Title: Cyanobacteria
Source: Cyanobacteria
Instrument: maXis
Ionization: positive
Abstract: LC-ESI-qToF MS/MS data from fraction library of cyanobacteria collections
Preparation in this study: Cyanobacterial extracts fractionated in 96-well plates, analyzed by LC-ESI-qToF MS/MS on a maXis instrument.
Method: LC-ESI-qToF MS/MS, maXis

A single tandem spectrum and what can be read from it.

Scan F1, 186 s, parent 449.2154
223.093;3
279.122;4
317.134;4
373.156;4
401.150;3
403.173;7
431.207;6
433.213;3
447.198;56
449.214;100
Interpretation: Ion formula probably C22H34NaO8+.
